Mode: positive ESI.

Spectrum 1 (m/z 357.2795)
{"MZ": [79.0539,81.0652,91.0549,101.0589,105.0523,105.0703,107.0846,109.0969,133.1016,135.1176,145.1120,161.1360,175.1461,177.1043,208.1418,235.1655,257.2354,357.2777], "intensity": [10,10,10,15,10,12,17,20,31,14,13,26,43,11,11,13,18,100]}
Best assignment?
Best ion formula, uncertain: C24H37O2+. tR 4.2 min.

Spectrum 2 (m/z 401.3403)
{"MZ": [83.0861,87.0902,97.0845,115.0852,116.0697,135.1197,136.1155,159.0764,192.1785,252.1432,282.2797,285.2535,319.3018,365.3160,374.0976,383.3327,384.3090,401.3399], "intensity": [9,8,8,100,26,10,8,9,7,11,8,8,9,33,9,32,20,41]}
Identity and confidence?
Best ion formula, uncertain: C27H45O2+. A better scan would help confirm this. Much of the strong signal is not assigned to this ion. tR 4.3 min.

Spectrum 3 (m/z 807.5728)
{"MZ": [129.1011,177.0548,325.0372,342.0204,413.2670,414.2682,415.2828,416.2851,417.2923,429.2508,434.3053,448.2404,454.0986,522.2661,555.2844,661.5907,669.2364,784.3904], "intensity": [9,10,8,8,100,42,72,20,8,9,10,8,9,9,9,10,8,8], "ann": ["","C10H9O3+","","","C26H37O4+","","C26H39O4+","","","","","","","","","C46H77O2+ (loss of C2H3NaO6)","",""]}
Annotation?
Best ion formula, uncertain: C48H80NaO8+. tR 4.3 min.

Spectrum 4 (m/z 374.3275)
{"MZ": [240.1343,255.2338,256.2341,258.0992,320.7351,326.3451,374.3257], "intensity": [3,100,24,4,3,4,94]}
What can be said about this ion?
Best ion formula, uncertain: C21H44NO4+. A better scan would help confirm this. tR 4.5 min.

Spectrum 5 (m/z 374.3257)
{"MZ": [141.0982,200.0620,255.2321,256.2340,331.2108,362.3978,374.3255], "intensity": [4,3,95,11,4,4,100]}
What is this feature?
Best ion formula, uncertain: C21H44NO4+. A better scan would help confirm this. tR 4.5 min.

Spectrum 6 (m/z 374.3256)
{"MZ": [85.1020,95.0827,112.9924,133.0956,173.1175,182.1015,237.1869,255.1955,255.2307,256.2344,306.1321,312.7442,313.2645,315.2754,338.3203,339.0287,355.2544,374.3235], "intensity": [7,7,4,4,5,3,4,7,100,18,5,6,5,4,6,4,4,85], "ann": ["","","","","C9H17O3+","","","","C16H31O2+ (loss of C5H13NO2)","","","","","","","","","precursor"]}
What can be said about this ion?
Best ion formula, uncertain: C21H44NO4+. A better scan would help confirm this. tR 4.5 min.

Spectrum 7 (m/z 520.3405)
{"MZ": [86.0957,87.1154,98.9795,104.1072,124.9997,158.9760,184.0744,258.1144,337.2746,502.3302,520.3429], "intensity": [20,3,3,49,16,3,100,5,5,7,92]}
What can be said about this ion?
Fragments with one fitting formula: 104.1072 C5H14NO+, 86.0957 C5H12N+. No confident formula. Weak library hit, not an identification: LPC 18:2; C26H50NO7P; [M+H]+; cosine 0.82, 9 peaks. tR 4.6 min.

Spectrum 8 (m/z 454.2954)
{"MZ": [85.0835,97.1000,98.9861,100.0752,119.0879,120.0786,131.1095,155.0111,173.0140,187.1492,211.1044,229.0470,251.1965,312.1976,313.2739,314.2469,314.2791,322.3120], "intensity": [5,5,13,5,5,5,5,6,5,6,6,6,5,5,100,5,14,5], "ann": ["","C7H13+","","C5H10NO+","","","","","","","","","","","C22H35N+•","C21H32NO+ (loss of C7H8O3)","",""]}
Identity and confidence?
Best ion formula, uncertain: C28H40NO4+. tR 4.6 min.

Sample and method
Organism or sample type: Homo sapiens
Mass spectrometer: maXis
Run details: extract: methanol-water (1:1); clinical group: liver cirrhosis; method: reverse phase C18, ESI positive, maXis II; material: feces
Title: twin study
Keywords: fecal, NAFLD, twins
